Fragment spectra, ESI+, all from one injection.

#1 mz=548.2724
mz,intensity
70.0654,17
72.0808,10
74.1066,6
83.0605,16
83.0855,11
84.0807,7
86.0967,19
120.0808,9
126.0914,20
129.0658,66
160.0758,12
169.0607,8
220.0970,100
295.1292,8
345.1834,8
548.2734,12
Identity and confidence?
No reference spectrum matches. Tentative formulas, best first: C29H39N3NaO6+ (96% of fragment height). By mass alone: 169.0607 C7H9N2O3+, 129.0658 C5H9N2O2+, 126.0914 C7H12NO+, 120.0808 C8H10N+, 86.0967 C5H12N+, 84.0807 C5H10N+, 83.0855 C6H11+, 83.0605 C4H7N2+, 72.0808 C4H10N+, 70.0654 C4H8N+. Often a marker: 86.0967 (leucine or isoleucine immonium), 70.0654 (proline immonium); isomers are possible. Retention 3.0 min.

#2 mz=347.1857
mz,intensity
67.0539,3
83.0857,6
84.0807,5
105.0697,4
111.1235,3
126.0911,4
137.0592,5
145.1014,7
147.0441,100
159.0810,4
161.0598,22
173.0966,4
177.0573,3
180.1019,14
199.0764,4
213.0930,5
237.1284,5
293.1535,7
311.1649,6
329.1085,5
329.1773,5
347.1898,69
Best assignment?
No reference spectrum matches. Formula: undetermined. By mass alone: 145.1014 C11H13+, 83.0857 C6H11+. Retention 2.9 min.

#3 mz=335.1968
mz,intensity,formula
55.0547,4,C4H7+
83.0857,8,C6H11+
122.0963,9,C8H12N+
126.0913,14,C7H12NO+
150.0914,53,C9H12NO+
164.1073,2,
166.0864,35,C9H12NO2+
180.1018,4,
192.1022,15,C11H14NO2+
210.1126,100,C11H16NO3+
275.1758,6,C16H23N2O2+ (C2H4O2 lost)
282.1203,5,
317.1516,2,
317.1847,2,
335.1965,18,C18H27N2O4+ precursor
Identity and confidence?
Best ion formula, uncertain: C18H27N2O4+. (p = 0.50). Retention 3.0 min.

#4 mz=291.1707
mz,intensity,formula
55.0547,20,C4H7+
73.1006,5,C5H13+
83.0857,52,C6H11+
84.0811,8,C5H10N+
86.0966,21,C5H12N+
120.0811,4,C8H10N+
126.0913,100,C7H12NO+
137.9682,5,
138.0913,6,C8H12NO+
161.8625,5,
166.0865,76,C9H12NO2+
231.0659,6,
276.1165,7,
291.1706,23,C16H23N2O3+ precursor
Which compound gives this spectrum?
Best ion formula, uncertain: C16H23N2O3+. (p = 0.68). Retention 2.9 min.

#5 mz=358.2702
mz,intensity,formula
70.0653,3,
83.0856,4,C6H11+
84.0809,5,C5H10N+
86.0965,100,C5H12N+
126.0911,2,
132.1017,3,
199.1806,44,C11H23N2O+
227.1756,19,C12H23N2O2+
245.1862,5,C12H25N2O3+
What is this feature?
Likely formula C18H35N3O4 ([M+H]+, ion C18H36N3O4+). (p = 0.98). Retention 2.9 min.
Possible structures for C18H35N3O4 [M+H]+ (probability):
  Leu-leu-leu, CC(C)CC(N)C(=O)NC(CC(C)C)C(=O)NC(CC(C)C)C(=O)O, p=0.15
  Ile-Ile-Ile, CCC(C)C(N)C(=O)NC(C(=O)NC(C(=O)O)C(C)CC)C(C)CC, p=0.04
  not listed, p=0.81

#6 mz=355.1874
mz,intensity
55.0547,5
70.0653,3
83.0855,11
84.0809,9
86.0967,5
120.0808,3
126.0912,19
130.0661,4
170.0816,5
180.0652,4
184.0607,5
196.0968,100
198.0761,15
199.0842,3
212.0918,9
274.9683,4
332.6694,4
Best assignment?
Composition C20H28NaO4+; not identified further. This ion alone may not settle the call. Some main peaks are unassigned, so the spectrum may be mixed. Retention 2.9 min.

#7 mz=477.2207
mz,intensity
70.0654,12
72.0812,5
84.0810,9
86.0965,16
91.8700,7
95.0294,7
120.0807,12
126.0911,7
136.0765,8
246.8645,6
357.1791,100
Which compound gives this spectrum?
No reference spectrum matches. Formula: undetermined. By mass alone: 126.0911 C7H12NO+, 120.0807 C8H10N+, 86.0965 C5H12N+, 84.0810 C5H10N+, 72.0812 C4H10N+, 70.0654 C4H8N+. Often a marker: 86.0965 (leucine or isoleucine immonium); isomers are possible. Retention 3.0 min.

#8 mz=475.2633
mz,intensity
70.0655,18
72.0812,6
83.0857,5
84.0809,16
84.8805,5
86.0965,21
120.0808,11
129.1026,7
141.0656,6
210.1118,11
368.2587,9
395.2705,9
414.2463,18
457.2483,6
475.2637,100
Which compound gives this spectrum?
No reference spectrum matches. Formula: undetermined. By mass alone: 141.0656 C6H9N2O2+, 129.1026 C6H13N2O+, 120.0808 C8H10N+, 86.0965 C5H12N+, 84.0809 C5H10N+, 83.0857 C6H11+, 72.0812 C4H10N+, 70.0655 C4H8N+. Often a marker: 120.0808 (phenylalanine immonium), 86.0965 (leucine or isoleucine immonium), 84.0809 (lysine or pipecolate immonium); isomers are possible. Retention 2.8 min.

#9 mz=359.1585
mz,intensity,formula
72.0811,4,C4H10N+
83.0858,4,C6H11+
84.0811,7,C5H10N+
86.0966,41,C5H12N+
89.0597,4,
126.0917,9,C7H12NO+
199.1806,13,
204.0633,35,C9H11NNaO3+
206.0421,6,C8H9NNaO4+
221.9556,5,
227.1750,7,
310.1157,4,
359.1574,100,C17H24N2NaO5+ precursor
What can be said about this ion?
Best ion formula, uncertain: C17H24N2NaO5+. (p = 0.66). Retention 2.9 min.

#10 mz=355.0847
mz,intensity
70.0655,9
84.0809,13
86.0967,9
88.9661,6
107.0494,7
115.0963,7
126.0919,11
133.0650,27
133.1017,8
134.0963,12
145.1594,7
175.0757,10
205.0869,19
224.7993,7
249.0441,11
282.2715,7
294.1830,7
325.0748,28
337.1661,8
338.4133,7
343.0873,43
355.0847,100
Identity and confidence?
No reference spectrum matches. Formula: undetermined. Precursor loses CH2O to 325.0748. By mass alone: 134.0963 C9H12N+, 133.1017 C10H13+, 126.0919 C7H12NO+, 107.0494 C7H7O+, 86.0967 C5H12N+, 84.0809 C5H10N+, 70.0655 C4H8N+. Often a marker: 86.0967 (leucine or isoleucine immonium), 84.0809 (lysine or pipecolate immonium), 70.0655 (proline immonium); isomers are possible. Retention 3.0 min.

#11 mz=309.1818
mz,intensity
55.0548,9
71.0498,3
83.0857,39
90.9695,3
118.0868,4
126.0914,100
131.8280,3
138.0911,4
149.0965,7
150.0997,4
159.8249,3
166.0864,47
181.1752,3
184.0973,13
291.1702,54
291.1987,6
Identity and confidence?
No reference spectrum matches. Formula: undetermined. By mass alone: 166.0864 C9H12NO2+, 149.0965 C10H13O+, 126.0914 C7H12NO+, 83.0857 C6H11+, 55.0548 C4H7+. Retention 3.0 min.

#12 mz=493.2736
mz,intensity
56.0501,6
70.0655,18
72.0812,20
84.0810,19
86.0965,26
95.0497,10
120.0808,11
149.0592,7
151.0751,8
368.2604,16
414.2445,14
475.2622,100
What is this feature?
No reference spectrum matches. Formula: undetermined. By mass alone: 120.0808 C8H10N+, 95.0497 C6H7O+, 86.0965 C5H12N+, 84.0810 C5H10N+, 72.0812 C4H10N+, 70.0655 C4H8N+. Often a marker: 86.0965 (leucine or isoleucine immonium), 84.0810 (lysine or pipecolate immonium), 70.0655 (proline immonium); isomers are possible. Retention 2.8 min.

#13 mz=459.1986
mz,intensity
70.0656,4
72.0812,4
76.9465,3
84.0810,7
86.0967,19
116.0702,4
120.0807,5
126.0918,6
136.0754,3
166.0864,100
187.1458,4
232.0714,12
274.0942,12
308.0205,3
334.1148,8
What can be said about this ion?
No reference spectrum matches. Formula: undetermined. By mass alone: 166.0864 C9H12NO2+, 126.0918 C7H12NO+, 120.0807 C8H10N+, 86.0967 C5H12N+, 84.0810 C5H10N+. Often a marker: 86.0967 (leucine or isoleucine immonium); isomers are possible. Retention 3.0 min.

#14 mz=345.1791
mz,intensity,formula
51.0461,2,
53.8946,2,
55.0547,3,
70.0656,7,C4H8N+
81.0338,4,
84.0810,3,
86.0965,3,
110.0709,4,
126.0911,4,
178.0840,9,C8H13NNaO2+
190.0843,17,C9H13NNaO2+
202.0840,12,C10H13NNaO2+
249.3151,3,
278.2005,3,
327.1017,4,
327.1681,100,C17H24N2NaO3+ (H2O lost)
328.1554,7,
345.1790,85,C17H26N2NaO4+ precursor
Best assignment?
Best ion formula, uncertain: C17H26N2NaO4+. A better scan would help confirm this. (p = 0.62). Retention 3.0 min.

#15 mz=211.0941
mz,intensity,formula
55.0549,5,C4H7+
67.0545,5,C5H7+
79.0545,7,C6H7+
81.0337,39,C5H5O+
81.0699,8,C6H9+
83.0493,12,C5H7O+
83.0855,16,C6H11+
84.9597,6,
91.0542,9,C7H7+
93.0699,5,C7H9+
95.0491,13,C6H7O+
95.0855,5,C7H11+
97.1011,5,C7H13+
111.0806,8,C7H11O+
119.0855,8,C9H11+ (H5NaO4 lost)
129.0699,6,
131.0859,5,
147.1170,9,
157.1009,6,
175.1118,9,
193.1221,23,
211.0945,100,C9H16NaO4+ precursor
What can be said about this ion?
Best ion formula, uncertain: C9H16NaO4+. (p = 0.76). Retention 3.0 min.
Possible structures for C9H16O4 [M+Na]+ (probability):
  Azelaic acid, O=C(O)CCCCCCCC(=O)O, p=0.27
  Suberic acid monomethyl ester, COC(=O)CCCCCCC(=O)O, p=0.04
  not listed, p=0.69

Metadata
Source: Homo sapiens
Instrument: Q Exactive
This injection: clinical group: rheumatoid arthritis; treatment: Rox diet; time: 14 days before diet; material: feces
Project: Pilot Data - Human Rheumatoid arthritis
Accession: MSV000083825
